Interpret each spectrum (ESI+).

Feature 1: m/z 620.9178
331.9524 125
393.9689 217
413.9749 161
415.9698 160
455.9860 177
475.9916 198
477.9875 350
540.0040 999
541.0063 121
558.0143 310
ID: Reads as inorganic or metal-containing ion. tR 86 s.

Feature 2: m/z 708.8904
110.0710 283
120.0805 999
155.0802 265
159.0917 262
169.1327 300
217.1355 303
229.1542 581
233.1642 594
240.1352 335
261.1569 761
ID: Fragments with one fitting formula: 120.0805 C8H10N+. Commonly read as 120.0805 (phenylalanine immonium), though other structures fit. tR 91 s.

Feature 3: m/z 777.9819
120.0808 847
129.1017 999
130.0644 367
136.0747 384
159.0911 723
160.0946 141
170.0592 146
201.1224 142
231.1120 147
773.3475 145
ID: Fragments with one fitting formula: 120.0808 C8H10N+. Commonly read as 120.0808 (phenylalanine immonium), though other structures fit. tR 95 s.

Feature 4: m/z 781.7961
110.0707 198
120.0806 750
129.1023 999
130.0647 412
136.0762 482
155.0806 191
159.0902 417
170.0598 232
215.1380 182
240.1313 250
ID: Fragments with one fitting formula: 136.0762 C8H10NO+, 130.0647 C9H8N+, 120.0806 C8H10N+. Commonly read as 136.0762 (tyrosine immonium), 130.0647 (indole methylene), 120.0806 (phenylalanine immonium), though other structures fit. tR 99 s.

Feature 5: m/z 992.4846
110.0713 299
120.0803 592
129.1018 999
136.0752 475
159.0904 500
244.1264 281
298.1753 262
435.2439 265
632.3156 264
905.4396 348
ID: Fragments with one fitting formula: 120.0803 C8H10N+. Commonly read as 120.0803 (phenylalanine immonium), though other structures fit. tR 100 s.

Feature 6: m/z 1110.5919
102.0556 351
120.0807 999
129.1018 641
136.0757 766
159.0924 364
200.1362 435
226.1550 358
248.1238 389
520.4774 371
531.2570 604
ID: Fragments with one fitting formula: 120.0807 C8H10N+, 102.0556 C4H8NO2+. Commonly read as 120.0807 (phenylalanine immonium), though other structures fit. tR 100 s.

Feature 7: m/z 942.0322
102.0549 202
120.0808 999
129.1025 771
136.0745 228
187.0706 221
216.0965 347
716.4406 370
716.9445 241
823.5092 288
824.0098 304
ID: Fragments with one fitting formula: 120.0808 C8H10N+, 102.0549 C4H8NO2+. Commonly read as 120.0808 (phenylalanine immonium), though other structures fit. tR 101 s.

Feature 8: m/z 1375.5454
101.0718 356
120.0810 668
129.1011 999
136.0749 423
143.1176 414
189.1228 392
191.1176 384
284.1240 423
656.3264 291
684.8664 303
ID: Fragments with one fitting formula: 120.0810 C8H10N+, 101.0718 C4H9N2O+. Commonly read as 120.0810 (phenylalanine immonium), though other structures fit. tR 101 s.

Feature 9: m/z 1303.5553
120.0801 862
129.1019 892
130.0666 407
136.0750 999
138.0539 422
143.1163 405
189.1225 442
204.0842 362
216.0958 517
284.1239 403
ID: Fragments with one fitting formula: 120.0801 C8H10N+. Commonly read as 120.0801 (phenylalanine immonium), though other structures fit. tR 101 s.

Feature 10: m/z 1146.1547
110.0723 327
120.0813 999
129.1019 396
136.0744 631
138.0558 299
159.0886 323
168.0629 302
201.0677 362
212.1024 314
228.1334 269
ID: Fragments with one fitting formula: 138.0558 C7H8NO2+, 120.0813 C8H10N+. Commonly read as 120.0813 (phenylalanine immonium), though other structures fit. tR 104 s.

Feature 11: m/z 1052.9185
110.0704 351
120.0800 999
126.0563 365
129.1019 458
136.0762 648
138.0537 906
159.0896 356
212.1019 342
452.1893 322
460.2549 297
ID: Fragments with one fitting formula: 136.0762 C8H10NO+. Commonly read as 136.0762 (tyrosine immonium), though other structures fit. tR 107 s.

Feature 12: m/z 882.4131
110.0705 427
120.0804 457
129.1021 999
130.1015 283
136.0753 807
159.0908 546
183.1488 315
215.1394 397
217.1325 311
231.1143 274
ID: Fragments with one fitting formula: 120.0804 C8H10N+. Commonly read as 120.0804 (phenylalanine immonium), though other structures fit. tR 109 s.

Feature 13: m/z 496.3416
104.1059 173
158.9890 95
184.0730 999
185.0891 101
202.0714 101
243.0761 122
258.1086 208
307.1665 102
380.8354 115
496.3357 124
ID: Best ion formula, uncertain: C24H51NO7P+. tR 131 s.
Peak assignments: 496.3357 = C24H51NO7P+ (precursor); 307.1665 = C14H28O5P+; 258.1086 = C8H21NO6P+; 243.0761 = C11H16O4P+; 184.0730 = C5H15NO4P+; 104.1059 = C5H14NO+

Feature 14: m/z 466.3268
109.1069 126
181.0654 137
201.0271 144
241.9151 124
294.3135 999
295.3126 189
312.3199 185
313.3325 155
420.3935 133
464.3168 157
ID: Best ion formula, uncertain: C23H49NO6P+. Some main peaks are unassigned, so the spectrum may be mixed. tR 146 s.

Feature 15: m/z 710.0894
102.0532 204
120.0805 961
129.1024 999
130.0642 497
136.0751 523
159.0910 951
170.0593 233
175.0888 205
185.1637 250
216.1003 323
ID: Fragments with one fitting formula: 120.0805 C8H10N+. Commonly read as 120.0805 (phenylalanine immonium), though other structures fit. tR 336 s.

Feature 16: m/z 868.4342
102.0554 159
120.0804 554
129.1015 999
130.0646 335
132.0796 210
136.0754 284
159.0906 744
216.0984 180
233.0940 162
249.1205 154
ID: Fragments with one fitting formula: 130.0646 C9H8N+, 120.0804 C8H10N+, 102.0554 C4H8NO2+. Commonly read as 130.0646 (indole methylene), 120.0804 (phenylalanine immonium), though other structures fit. tR 336 s.

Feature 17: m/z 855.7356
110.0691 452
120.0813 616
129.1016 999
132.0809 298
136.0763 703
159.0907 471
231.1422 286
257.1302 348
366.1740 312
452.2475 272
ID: Fragments with one fitting formula: 136.0763 C8H10NO+, 132.0809 C9H10N+, 120.0813 C8H10N+. Commonly read as 136.0763 (tyrosine immonium), 120.0813 (phenylalanine immonium), though other structures fit. tR 339 s.

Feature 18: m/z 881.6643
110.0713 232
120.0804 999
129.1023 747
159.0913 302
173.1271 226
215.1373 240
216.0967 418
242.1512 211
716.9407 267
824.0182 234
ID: Fragments with one fitting formula: 120.0804 C8H10N+. Commonly read as 120.0804 (phenylalanine immonium), though other structures fit. tR 341 s.

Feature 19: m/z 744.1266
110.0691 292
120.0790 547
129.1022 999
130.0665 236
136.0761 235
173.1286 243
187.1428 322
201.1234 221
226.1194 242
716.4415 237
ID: Fragments with one fitting formula: 136.0761 C8H10NO+. Commonly read as 136.0761 (tyrosine immonium), though other structures fit. tR 342 s.

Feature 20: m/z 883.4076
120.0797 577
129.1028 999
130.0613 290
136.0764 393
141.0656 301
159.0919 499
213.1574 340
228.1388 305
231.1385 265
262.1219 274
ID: Fragments with one fitting formula: 136.0764 C8H10NO+, 129.1028 C6H13N2O+. Commonly read as 136.0764 (tyrosine immonium), though other structures fit. tR 347 s.

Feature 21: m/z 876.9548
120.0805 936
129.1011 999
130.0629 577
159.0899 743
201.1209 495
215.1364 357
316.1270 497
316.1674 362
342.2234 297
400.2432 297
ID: Fragments with one fitting formula: 120.0805 C8H10N+. Commonly read as 120.0805 (phenylalanine immonium), though other structures fit. tR 577 s.

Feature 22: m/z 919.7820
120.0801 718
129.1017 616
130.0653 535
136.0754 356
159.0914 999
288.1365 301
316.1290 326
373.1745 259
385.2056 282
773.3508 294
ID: Fragments with one fitting formula: 130.0653 C9H8N+, 120.0801 C8H10N+. Commonly read as 130.0653 (indole methylene), 120.0801 (phenylalanine immonium), though other structures fit. tR 815 s.

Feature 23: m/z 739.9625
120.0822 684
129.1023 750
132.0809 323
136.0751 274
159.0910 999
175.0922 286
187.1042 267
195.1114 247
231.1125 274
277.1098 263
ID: Fragments with one fitting formula: 132.0809 C9H10N+. tR 816 s.

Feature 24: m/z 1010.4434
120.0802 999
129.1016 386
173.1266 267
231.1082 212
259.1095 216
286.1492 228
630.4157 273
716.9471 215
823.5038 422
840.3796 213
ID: Fragments with one fitting formula: 120.0802 C8H10N+. Commonly read as 120.0802 (phenylalanine immonium), though other structures fit. tR 821 s.

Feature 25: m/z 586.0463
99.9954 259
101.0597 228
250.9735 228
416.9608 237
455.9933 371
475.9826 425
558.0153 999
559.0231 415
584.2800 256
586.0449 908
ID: Neutral losses: C2H4 to 558.0153. tR 894 s.

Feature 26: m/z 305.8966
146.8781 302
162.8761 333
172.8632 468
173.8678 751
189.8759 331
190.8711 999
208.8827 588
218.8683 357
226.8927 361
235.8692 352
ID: Reads as inorganic or metal-containing ion. tR 989 s.

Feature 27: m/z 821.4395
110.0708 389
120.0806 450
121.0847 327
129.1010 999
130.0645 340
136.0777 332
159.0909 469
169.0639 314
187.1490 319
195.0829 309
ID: Fragments with one fitting formula: 159.0909 C10H11N2+, 130.0645 C9H8N+, 121.0847 C5H13O3+, 120.0806 C8H10N+. Commonly read as 159.0909 (tryptophan immonium), 130.0645 (indole methylene), 120.0806 (phenylalanine immonium), though other structures fit. tR 1060 s.

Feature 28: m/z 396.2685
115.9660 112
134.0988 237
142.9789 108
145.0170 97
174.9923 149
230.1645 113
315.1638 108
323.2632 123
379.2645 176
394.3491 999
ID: No confident match or formula. tR 1134 s.

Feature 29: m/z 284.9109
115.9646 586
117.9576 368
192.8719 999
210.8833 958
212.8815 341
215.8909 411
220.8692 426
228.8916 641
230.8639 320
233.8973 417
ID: Reads as inorganic or metal-containing ion. tR 1161 s.

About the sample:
Instrument: maXis
Sample: run type: blank; method: aqueous extract, maXis
Study: Human dataset
